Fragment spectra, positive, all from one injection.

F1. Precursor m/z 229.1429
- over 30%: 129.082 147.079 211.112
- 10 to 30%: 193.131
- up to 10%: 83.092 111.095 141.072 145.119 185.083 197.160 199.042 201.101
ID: Tentative composition C12H21O4+. This scan alone may not settle the call. Some main peaks are unassigned, so the spectrum may be mixed. RT 8.4 min.

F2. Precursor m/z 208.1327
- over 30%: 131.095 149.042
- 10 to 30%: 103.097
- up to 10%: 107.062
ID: Tentative composition C12H18NO2+. This scan alone may not settle the call. RT 8.4 min.

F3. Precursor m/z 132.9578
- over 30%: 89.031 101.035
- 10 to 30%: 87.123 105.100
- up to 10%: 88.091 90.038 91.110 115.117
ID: Likely inorganic or metal-containing ion. This scan alone may not settle the call. RT 8.5 min.

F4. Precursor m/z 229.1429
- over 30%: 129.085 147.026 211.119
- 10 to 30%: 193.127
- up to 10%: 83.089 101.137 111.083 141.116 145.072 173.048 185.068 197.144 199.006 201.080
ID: Tentative composition C12H21O4+. This scan alone may not settle the call. Some main peaks are unassigned, so the spectrum may be mixed. RT 8.5 min.

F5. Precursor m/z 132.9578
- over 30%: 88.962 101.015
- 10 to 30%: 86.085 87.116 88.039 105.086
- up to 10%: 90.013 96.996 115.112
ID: Likely inorganic or metal-containing ion. This scan alone may not settle the call. RT 8.5 min.

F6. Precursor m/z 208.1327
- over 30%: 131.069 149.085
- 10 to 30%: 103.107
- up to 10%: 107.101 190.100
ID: Tentative composition C12H18NO2+. This scan alone may not settle the call. Some main peaks are unassigned, so the spectrum may be mixed. RT 8.5 min.

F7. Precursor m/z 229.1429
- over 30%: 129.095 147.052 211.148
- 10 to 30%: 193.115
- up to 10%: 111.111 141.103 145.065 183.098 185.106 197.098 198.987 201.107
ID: Tentative composition C12H21O4+. This scan alone may not settle the call. Some main peaks are unassigned, so the spectrum may be mixed. RT 8.5 min.

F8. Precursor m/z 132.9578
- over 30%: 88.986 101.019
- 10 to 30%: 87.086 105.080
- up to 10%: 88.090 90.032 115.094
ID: Likely inorganic or metal-containing ion. This scan alone may not settle the call. RT 8.5 min.

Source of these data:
Source: Homo sapiens
MS platform: LTQ Orbitrap Velos (Thermo Scientific)
Study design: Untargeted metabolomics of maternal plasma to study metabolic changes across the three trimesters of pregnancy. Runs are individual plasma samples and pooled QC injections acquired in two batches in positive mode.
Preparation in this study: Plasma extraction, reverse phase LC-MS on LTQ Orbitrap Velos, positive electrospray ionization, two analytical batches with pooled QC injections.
Run details: material: maternal plasma
Dataset: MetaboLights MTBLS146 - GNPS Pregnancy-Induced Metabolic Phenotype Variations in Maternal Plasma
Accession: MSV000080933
